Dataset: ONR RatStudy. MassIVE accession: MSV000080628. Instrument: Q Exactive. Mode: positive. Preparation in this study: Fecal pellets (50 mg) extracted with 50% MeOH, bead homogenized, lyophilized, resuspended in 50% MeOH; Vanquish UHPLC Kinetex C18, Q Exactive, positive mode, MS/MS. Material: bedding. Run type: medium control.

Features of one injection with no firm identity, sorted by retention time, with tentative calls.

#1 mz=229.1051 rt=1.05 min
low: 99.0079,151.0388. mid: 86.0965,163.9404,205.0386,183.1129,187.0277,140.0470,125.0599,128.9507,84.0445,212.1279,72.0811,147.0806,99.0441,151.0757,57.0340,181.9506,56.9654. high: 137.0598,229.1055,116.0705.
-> By mass alone: 86.0965 C5H12N+, 84.0445 C4H6NO+, 72.0811 C4H10N+, 57.0340 C3H5O+. No formula scored well. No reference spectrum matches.

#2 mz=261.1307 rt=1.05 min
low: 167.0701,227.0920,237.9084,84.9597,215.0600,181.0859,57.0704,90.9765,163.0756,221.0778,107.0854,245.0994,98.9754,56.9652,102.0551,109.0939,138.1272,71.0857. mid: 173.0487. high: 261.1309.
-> Composition C10H22NaO6+; not identified further. This ion alone may not settle the call.

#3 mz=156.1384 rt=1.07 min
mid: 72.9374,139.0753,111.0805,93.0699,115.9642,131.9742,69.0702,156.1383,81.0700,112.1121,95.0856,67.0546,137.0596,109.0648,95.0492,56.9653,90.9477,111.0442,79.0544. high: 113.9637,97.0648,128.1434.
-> C9H18NO+; most likely C9H17NO as [M+H]+. No structure assigned.
